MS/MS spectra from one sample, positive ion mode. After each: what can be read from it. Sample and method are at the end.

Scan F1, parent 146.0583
90.0554:2 91.0525:20 116.0532:2 117.0239:2 117.0566:21 118.0631:100[C6H9NNa+ (CO lost)] 119.0696:7 119.8453:1 120.0735:2 132.0451:2 141.0974:2 144.0767:1 146.0575:99[precursor]
-> Ion formula probably C7H9NNaO+. A better scan would help confirm this. Observed at 0.9 min.
Candidates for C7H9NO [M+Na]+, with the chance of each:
- 4-(Methylamino)phenol, CNc1ccc(O)cc1 (0.10)
- none of these (0.90)

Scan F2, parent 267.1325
84.0443:10[C4H6NO+] 86.0943:7 119.0856:6[C9H11+] 120.0786:90 121.0763:7[C7H9N2+] 156.0742:7 166.0838:100 167.0878:7 170.0901:7 173.1291:6 177.0960:6 211.1462:6 221.1264:23[C12H17N2O2+ (CH2O2 lost)] 222.1278:6 245.0910:6 249.1236:23[C13H17N2O3+ (H2O lost)] 250.1206:7 267.1349:36[precursor]
-> Likely formula C13H18N2O4 ([M+H]+, ion C13H19N2O4+). Likely class: Carboxylic acids and derivatives. A better scan would help confirm this. Observed at 0.9 min.

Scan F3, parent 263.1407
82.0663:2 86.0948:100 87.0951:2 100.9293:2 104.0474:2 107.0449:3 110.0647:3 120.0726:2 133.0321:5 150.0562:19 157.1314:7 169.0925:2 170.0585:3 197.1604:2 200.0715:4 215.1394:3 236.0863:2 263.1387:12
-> Ion formula C11H23N2O3S+; adduct and structure open. A better scan would help confirm this. Some main peaks are unassigned, so the spectrum may be mixed. Observed at 0.9 min.

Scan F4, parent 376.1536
84.0433:9[C4H6NO+] 86.0932:9 102.0526:14 104.0511:5 116.0687:100 132.1007:7[C6H14NO2+] 140.0687:5 167.0785:19 181.0601:6[C8H9N2O3+] 185.0912:20[C8H13N2O3+] 215.0860:3 217.0805:21[C8H13N2O5+] 233.0931:44 243.0810:6 243.1375:4 245.0745:12 247.1098:4 261.0898:15[C10H17N2O4S+]
-> Likely formula C15H25N3O6S ([M+H]+, ion C15H26N3O6S+). Observed at 0.9 min.
Candidates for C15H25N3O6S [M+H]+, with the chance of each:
- Glu-Met-Pro, CSCCC(NC(=O)C(N)CCC(=O)O)C(=O)N1CCCC1C(=O)O (0.48)
- none of these (0.52)

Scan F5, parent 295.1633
84.0423:19 86.0951:100[C5H12N+] 87.0984:9 102.0539:4[C4H8NO2+] 119.0478:3 120.0791:39 136.0743:8[C8H10NO+] 165.0546:4[C9H9O3+] 166.0848:33[C9H12NO2+] 167.0868:5 177.1028:5[C10H13N2O+] 182.0795:10[C9H12NO3+] 227.0674:4 231.1107:21[C13H15N2O2+ (C2H8O2 lost)] 277.1158:17 278.1225:3 289.8156:3 295.1595:11
-> [M+H]+ of C15H22N2O4; a weak lead is H-Leu-Tyr-OH, CC(C)CC(N)C(=O)NC(Cc1ccc(O)cc1)C(=O)O or something close to it. Observed at 0.9 min.
Candidates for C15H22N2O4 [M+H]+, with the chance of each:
- H-Leu-Tyr-OH, CC(C)CC(N)C(=O)NC(Cc1ccc(O)cc1)C(=O)O (0.54)
- Ile-Tyr, CCC(C)C(N)C(=O)NC(Cc1ccc(O)cc1)C(=O)O (0.11)
- none of these (0.35)

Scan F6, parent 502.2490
86.0586:28 86.0947:55 143.0804:17[C6H11N2O2+] 143.1163:94 171.0749:28[C7H11N2O3+] 171.1122:28[C8H15N2O2+] 187.1061:31[C8H15N2O3+] 197.0918:29[C9H13N2O3+] 225.0855:83[C10H13N2O4+] 254.1117:13[C11H16N3O4+] 367.1957:100 368.1994:16 395.1902:39[C18H27N4O6+] 396.1913:13 413.2038:21[C18H29N4O7+ (C3H7NO2 lost)] 414.2032:13 484.2380:13[C21H34N5O8+ (H2O lost)] 502.2472:50[precursor]
-> Ion formula probably C21H36N5O9+. Observed at 0.9 min.

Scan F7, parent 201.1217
83.0607:10[C4H7N2+] 86.0950:42[C5H12N+] 99.0532:10 99.9465:8 99.9773:11 116.0698:8[C5H10NO2+ (C4H7NO lost)] 117.0565:12[C8H7N+•] 121.0842:8 123.0959:11 127.0863:21[C6H11N2O+ (C3H6O2 lost)] 128.1050:17 132.1069:10 140.9225:8 155.0816:100[C7H11N2O2+ (C2H6O lost)] 158.0410:8 173.1257:44 176.9687:19 201.1242:73[precursor]
-> Likely formula C9H16N2O3 ([M+H]+, ion C9H17N2O3+). A better scan would help confirm this. Observed at 1.0 min.
Candidates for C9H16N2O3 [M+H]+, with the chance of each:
- CC(C)CC1N=C(O)C(CO)N=C1O (0.26)
- Cyclo-(Ile-Ser), CCC(C)C1NC(=O)C(CO)NC1=O (0.12)
- 1,3-diethyl-6-(hydroxymethyl)piperazine-2,5-dione, CCC1NC(=O)C(CO)N(CC)C1=O (0.05)
- none of these (0.57)

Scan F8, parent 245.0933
84.0789:4 85.0847:3 86.0604:7[C4H8NO+] 97.0413:2 121.0760:2 130.0964:2 130.1087:2 131.0666:2 141.0644:14[C6H9N2O2+] 143.0668:2 151.0835:2 152.0859:2 154.0731:3 197.0907:100[C9H13N2O3+ (CH4S lost)] 198.0910:11 199.0965:3 201.1086:4 217.1333:3
-> Likely formula C10H16N2O3S ([M+H]+, ion C10H17N2O3S+). A better scan would help confirm this. Observed at 1.0 min.
Candidates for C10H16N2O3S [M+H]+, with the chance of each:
- CSCCC1NC(=O)C2CC(O)CN2C1=O (0.31)
- CSCCC1N=C(O)C2CCC(O)N2C1=O (in silico) (0.05)
- none of these (0.64)

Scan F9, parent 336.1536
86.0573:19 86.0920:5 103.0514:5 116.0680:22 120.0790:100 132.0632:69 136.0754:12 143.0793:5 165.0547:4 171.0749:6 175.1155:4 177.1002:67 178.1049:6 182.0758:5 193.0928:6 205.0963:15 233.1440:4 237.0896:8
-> Ion formula C16H22N3O5+; adduct and structure open. A better scan would help confirm this. Observed at 1.0 min.

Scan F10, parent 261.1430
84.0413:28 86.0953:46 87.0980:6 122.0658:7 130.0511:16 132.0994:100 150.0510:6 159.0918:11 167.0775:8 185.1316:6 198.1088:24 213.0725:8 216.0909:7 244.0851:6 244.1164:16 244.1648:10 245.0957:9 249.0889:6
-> Ion formula probably C11H21N2O5+. Observed at 1.0 min.

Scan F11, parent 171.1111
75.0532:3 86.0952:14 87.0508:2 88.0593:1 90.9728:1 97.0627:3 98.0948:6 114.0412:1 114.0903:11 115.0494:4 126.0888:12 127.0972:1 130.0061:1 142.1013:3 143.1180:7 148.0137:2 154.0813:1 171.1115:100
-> Precursor loses CH3NO to 126.0888, C4H8 to 115.0494. Fragments with one fitting formula: 115.0494 C4H7N2O2+, 86.0952 C5H12N+. Observed at 1.0 min.

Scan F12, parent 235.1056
84.0445:4[C4H6NO+] 86.0584:4 103.0507:9 117.0612:4 120.0787:100 121.0805:9 128.0615:4 131.0666:5 147.0251:4 148.0748:6[C9H10NO+ (CH6NNaO2 lost)] 160.0521:4 161.1046:5[C8H14N2Na+ (C2H2O3 lost)] 162.0863:12 164.0358:6 189.0985:8[C9H14N2NaO+ (CH2O2 lost)] 207.1108:41[C9H16N2NaO2+ (CO lost)] 208.1127:6 235.1055:45[precursor]
-> Ion formula probably C10H16N2NaO3+. Observed at 1.0 min.

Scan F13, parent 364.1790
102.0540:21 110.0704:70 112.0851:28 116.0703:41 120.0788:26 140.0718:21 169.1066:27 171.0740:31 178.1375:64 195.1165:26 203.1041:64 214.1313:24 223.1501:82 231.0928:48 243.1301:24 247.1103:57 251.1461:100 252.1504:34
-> Fragments with one fitting formula: 116.0703 C5H10NO2+, 102.0540 C4H8NO2+. Observed at 1.0 min.

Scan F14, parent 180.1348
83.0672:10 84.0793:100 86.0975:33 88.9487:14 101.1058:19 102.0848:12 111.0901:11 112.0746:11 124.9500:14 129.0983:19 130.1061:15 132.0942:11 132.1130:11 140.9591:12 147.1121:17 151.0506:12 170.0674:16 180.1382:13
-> Fragments with one fitting formula: 147.1121 C6H15N2O2+, 132.1130 C5H14N3O+, 101.1058 C5H13N2+, 84.0793 C5H10N+. Observed at 1.1 min.

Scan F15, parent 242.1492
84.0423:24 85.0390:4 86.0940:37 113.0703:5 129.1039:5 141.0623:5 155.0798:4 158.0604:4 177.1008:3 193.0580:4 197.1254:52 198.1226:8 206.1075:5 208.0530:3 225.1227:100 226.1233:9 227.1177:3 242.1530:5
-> Ion formula C11H20N3O3+; adduct and structure open. A better scan would help confirm this. Some main peaks are unassigned, so the spectrum may be mixed. Observed at 1.1 min.

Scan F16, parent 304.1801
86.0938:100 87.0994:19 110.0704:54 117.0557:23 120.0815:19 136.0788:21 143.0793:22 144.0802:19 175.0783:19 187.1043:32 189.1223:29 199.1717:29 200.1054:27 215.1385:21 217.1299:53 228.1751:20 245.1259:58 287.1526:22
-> Precursor loses NH3 to 287.1526. Fragments with one fitting formula: 144.0802 C10H10N+. Observed at 1.1 min.

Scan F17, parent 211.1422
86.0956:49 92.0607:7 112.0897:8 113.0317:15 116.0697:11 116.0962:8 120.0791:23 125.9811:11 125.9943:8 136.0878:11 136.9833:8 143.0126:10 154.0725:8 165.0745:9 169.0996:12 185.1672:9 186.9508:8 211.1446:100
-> Ion formula C11H19N2O2+; adduct and structure open. A better scan would help confirm this. Observed at 1.2 min.

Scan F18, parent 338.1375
84.0436:19[C4H6NO+] 116.0686:19 120.0797:100 121.0821:16 130.0490:22[C5H8NO3+] 132.0612:45 136.0756:29[C8H10NO+] 145.0571:24 166.0869:43[C9H12NO2+] 173.0465:15[C10H7NO2+•] 177.1054:20 193.0938:36 199.0689:35 205.0965:19 223.1034:15 245.0742:19 247.1035:16 274.1204:35[C19H16NO+ (CH2O2 + H2O lost)]
-> Ion formula probably C20H20NO4+. Observed at 1.2 min.

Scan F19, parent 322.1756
84.9579:6 86.0930:9 118.0836:6 120.0790:100 121.0772:14 128.1059:5[C7H14NO+] 131.0742:5 143.0836:7 159.1153:6[C12H15+] 171.9774:6 183.1486:14[C10H19N2O+] 211.0624:6 219.1485:60[C13H19N2O+] 220.1440:9[C12H18N3O+] 223.1055:33[C11H15N2O3+ (C5H9NO lost)] 224.1123:11 247.1395:12 250.1349:6[C16H16N3+ (H8O4 lost)]
-> Likely formula C16H23N3O4 ([M+H]+, ion C16H24N3O4+). A better scan would help confirm this. Observed at 1.2 min.
Candidates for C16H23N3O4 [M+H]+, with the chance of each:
- Val-Phe-Gly, CC(C)C(N)C(=O)NC(Cc1ccccc1)C(=O)NCC(=O)O (0.06)
- Phe-Val-Gly, CC(C)C(NC(=O)C(N)Cc1ccccc1)C(=O)NCC(=O)O (0.06)
- none of these (0.88)

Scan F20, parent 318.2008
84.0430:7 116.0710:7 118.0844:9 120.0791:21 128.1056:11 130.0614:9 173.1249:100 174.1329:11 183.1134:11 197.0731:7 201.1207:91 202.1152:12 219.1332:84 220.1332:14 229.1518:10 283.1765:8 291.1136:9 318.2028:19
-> Ion formula probably C14H28N3O5+. A better scan would help confirm this. Some main peaks are unassigned, so the spectrum may be mixed. Observed at 1.2 min.

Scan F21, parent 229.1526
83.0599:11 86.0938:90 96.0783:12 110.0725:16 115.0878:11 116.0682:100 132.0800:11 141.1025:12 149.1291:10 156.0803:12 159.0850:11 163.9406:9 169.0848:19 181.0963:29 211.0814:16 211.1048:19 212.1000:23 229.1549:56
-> Ion formula C11H21N2O3+; adduct and structure open. A better scan would help confirm this. Some main peaks are unassigned, so the spectrum may be mixed. Observed at 1.3 min.

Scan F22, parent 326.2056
84.0426:5 86.0959:17[C5H12N+] 98.0560:6 116.0702:11[C5H10NO2+] 120.0798:13 136.0632:9 159.0766:6[C6H11N2O3+] 166.0715:6 166.0864:8[C9H12NO2+] 183.1466:33 184.1537:6 211.1434:44[C11H19N2O2+] 213.1217:100[C10H17N2O3+] 221.0602:5 223.1029:6 229.1521:6 281.1617:6 326.2096:22[precursor]
-> Likely formula C16H27N3O4 ([M+H]+, ion C16H28N3O4+). Observed at 1.3 min.
Candidates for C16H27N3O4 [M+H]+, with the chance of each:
- Ile-Pro-Pro, CCC(C)C(N)C(=O)N1CCCC1C(=O)N1CCCC1C(=O)O (0.39)
- Leu-Pro-Pro, CC(C)CC(N)C(=O)N1CCCC1C(=O)N1CCCC1C(=O)O (0.26)
- none of these (0.35)

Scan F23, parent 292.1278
86.0937:11 118.0637:27[C8H8N+] 119.0460:16[C3H7N2O3+] 130.0437:11 130.0611:8[C4H8N3O2+] 132.0747:7 136.0759:53[C8H10NO+] 144.0797:15[C10H10N+] 146.0592:42[C9H8NO+] 159.0869:11 188.0680:100 201.0877:6[C8H13N2O4+ (C6H5N lost)] 205.0968:46[C11H13N2O2+ (C3H5NO2 lost)] 206.0948:10 246.1191:13 266.1461:6 269.0921:6 292.1255:25[precursor]
-> Likely formula C14H17N3O4 ([M+H]+, ion C14H18N3O4+). A better scan would help confirm this. Observed at 1.3 min.
Candidates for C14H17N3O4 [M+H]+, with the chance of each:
- NC(CO)C(=O)NC(Cc1c[nH]c2ccccc12)C(=O)O (0.23)
- NC(COC(=O)C(N)Cc1c[nH]c2ccccc12)C(=O)O (0.12)
- NC(CO)C(=O)OC(=O)C(N)Cc1c[nH]c2ccccc12 (0.04)
- Trp-Ser, NC(Cc1c[nH]c2ccccc12)C(=O)NC(CO)C(=O)O (0.03)
- none of these (0.58)

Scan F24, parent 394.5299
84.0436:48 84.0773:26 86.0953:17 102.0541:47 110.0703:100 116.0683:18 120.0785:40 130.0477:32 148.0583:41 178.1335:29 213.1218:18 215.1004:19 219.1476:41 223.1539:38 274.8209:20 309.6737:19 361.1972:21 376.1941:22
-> Fragments with one fitting formula: 102.0541 C4H8NO2+, 86.0953 C5H12N+. Observed at 1.3 min.

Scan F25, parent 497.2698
127.0848:66 128.0700:10[C6H10NO2+] 129.1005:11 155.0804:51[C7H11N2O2+] 171.0768:19[C7H11N2O3+] 187.1057:47 188.1143:10[C6H14N5O2+] 205.0945:10 208.1364:12 244.1231:47[C5H18N5O6+] 253.1022:13 254.1494:24[C12H20N3O3+] 283.1790:13[C18H23N2O+] 297.1978:11 462.1764:11 480.2578:10 495.6989:14 497.2730:100[precursor]
-> Ion formula probably C22H37N6O7+. A better scan would help confirm this. Observed at 1.3 min.
Candidates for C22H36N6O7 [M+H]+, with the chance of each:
- CC(NC(=O)C1CCCN1C(=O)CNC(=O)C(NC(=O)C1CCCN1C(=O)CN)C(C)C)C(=O)O (0.27)
- none of these (0.73)

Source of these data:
Study organism: Homo sapiens
Mass spectrometer: maXis
Sample metadata: strain: Bacteroides sp. 2 1 22; material: culture supernatant; extract: SPE, 100% methanol elution; method: C18 reverse phase, positive ESI, maXis Impact HD; medium: brain heart infusion broth; setting: anaerobic
Data set: HMP cultures full set
